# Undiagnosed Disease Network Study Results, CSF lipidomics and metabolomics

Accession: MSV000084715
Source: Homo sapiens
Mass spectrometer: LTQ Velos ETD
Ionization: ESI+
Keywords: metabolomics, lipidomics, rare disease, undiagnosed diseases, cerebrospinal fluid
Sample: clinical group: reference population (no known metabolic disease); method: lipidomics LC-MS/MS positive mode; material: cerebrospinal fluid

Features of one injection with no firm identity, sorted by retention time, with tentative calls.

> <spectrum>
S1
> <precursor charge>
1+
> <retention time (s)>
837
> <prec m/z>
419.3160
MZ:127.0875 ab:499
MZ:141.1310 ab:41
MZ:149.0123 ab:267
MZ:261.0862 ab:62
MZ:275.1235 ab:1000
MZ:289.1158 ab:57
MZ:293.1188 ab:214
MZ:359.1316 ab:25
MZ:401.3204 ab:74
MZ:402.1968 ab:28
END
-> Best ion formula, uncertain: C26H43O4+. A better scan would help confirm this. Some main peaks are unassigned, so the spectrum may be mixed.

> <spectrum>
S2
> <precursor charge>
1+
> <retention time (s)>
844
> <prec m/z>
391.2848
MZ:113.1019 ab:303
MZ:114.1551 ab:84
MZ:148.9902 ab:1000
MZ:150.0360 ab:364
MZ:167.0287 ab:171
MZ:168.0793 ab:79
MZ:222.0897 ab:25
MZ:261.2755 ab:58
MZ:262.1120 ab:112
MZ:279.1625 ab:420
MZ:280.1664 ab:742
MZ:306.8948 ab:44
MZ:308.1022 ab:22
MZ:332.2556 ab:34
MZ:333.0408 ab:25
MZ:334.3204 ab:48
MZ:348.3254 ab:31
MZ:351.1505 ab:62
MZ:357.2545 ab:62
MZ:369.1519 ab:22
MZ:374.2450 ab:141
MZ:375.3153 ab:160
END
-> Best ion formula, uncertain: C24H39O4+. Some main peaks are unassigned, so the spectrum may be mixed.

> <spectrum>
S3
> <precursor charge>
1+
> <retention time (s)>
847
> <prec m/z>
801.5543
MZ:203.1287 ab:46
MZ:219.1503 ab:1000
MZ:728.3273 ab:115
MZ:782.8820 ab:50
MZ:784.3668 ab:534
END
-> [M+NH4]+ of C48H69N3O6; best candidate, uncertain: Irganox 3114, CC(C)(C)c1cc(Cn2c(=O)n(Cc3cc(C(C)(C)C)c(O)c(C(C)(C)C)c3)c(=O)n(Cc3cc(C(C)(C)C)c(O)c(C(C)(C)C)c3)c2=O)cc(C(C)(C)C)c1O. A better scan would help confirm this.
Candidates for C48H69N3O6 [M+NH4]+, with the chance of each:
- Irganox 3114, CC(C)(C)c1cc(Cn2c(=O)n(Cc3cc(C(C)(C)C)c(O)c(C(C)(C)C)c3)c(=O)n(Cc3cc(C(C)(C)C)c(O)c(C(C)(C)C)c3)c2=O)cc(C(C)(C)C)c1O 53%
- something else 47%
Fragment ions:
- 219.1503 = C13H19N2O+

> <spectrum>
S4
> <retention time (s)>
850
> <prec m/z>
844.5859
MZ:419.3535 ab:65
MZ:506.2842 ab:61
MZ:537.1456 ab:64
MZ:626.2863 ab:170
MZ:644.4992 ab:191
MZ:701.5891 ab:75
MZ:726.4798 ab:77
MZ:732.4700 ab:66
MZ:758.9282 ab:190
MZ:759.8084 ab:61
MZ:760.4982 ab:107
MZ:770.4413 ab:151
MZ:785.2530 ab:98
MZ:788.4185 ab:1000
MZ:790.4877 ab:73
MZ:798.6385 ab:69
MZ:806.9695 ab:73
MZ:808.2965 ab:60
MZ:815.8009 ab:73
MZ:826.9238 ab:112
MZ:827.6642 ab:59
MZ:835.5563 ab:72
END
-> Best ion formula, uncertain: C49H83NO8P+. Some main peaks are unassigned, so the spectrum may be mixed.

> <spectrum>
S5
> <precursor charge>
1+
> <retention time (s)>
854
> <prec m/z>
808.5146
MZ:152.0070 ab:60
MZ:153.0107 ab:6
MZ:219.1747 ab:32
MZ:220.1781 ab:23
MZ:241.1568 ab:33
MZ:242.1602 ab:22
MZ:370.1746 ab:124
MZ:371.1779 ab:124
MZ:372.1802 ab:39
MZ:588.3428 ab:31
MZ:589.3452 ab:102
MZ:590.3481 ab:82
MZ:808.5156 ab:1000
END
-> Best ion formula, uncertain: C48H69N3NaO6+. The selected precursor is its M+2 isotope peak.

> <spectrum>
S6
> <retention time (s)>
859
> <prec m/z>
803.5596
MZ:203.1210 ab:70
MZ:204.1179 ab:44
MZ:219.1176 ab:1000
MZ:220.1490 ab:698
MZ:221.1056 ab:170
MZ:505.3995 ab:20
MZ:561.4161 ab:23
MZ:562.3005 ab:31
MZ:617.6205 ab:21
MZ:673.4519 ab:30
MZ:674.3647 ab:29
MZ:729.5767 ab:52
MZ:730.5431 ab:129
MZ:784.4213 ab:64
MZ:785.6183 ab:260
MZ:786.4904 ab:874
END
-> Best ion formula, uncertain: C48H73N4O6+. The selected precursor is its M+2 isotope peak.

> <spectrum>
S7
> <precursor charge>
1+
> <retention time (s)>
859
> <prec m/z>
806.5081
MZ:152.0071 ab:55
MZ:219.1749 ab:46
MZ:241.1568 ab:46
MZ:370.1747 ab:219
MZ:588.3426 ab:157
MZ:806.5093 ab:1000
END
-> Tentatively CC(C)Cc1cc(Cn2c(=O)n(Cc3cc(CC(C)C)c(O)c(C(C)(C)C)c3)c(=O)n(Cc3cc(CC(C)C)c(O)c(C(C)(C)C)c3)c2=O)cc(C(C)(C)C)c1O or a related isomer (C48H69N3O6, [M+Na]+). Likely class: Benzene and substituted derivatives.
Candidates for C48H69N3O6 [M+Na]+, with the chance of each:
- Irganox 3114, CC(C)(C)c1cc(Cn2c(=O)n(Cc3cc(C(C)(C)C)c(O)c(C(C)(C)C)c3)c(=O)n(Cc3cc(C(C)(C)C)c(O)c(C(C)(C)C)c3)c2=O)cc(C(C)(C)C)c1O 30%
- CC(C)Cc1cc(Cn2c(=O)n(Cc3cc(CC(C)C)c(O)c(C(C)(C)C)c3)c(=O)n(Cc3cc(CC(C)C)c(O)c(C(C)(C)C)c3)c2=O)cc(C(C)(C)C)c1O 3%
- something else 67%
Fragment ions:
- 152.0071 = C3H3N3NaO3+
- 219.1749 = C15H23O+
- 241.1568 = C15H22NaO+
- 370.1747 = C18H25N3NaO4+
- 806.5093 = C48H69N3NaO6+ precursor

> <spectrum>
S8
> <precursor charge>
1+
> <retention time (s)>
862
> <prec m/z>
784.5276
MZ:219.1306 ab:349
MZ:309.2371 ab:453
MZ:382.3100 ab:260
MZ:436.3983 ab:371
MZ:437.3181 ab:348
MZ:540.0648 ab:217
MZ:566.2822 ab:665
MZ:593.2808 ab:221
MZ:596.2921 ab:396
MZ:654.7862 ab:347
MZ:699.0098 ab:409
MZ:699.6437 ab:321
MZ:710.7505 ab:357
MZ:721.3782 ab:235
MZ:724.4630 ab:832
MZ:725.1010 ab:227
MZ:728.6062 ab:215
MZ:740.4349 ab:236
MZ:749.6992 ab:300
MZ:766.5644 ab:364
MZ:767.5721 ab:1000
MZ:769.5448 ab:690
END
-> Best ion formula, uncertain: C48H70N3O6+. Another ion of the same compound would help confirm this. Some main peaks are unassigned, so the spectrum may be mixed.
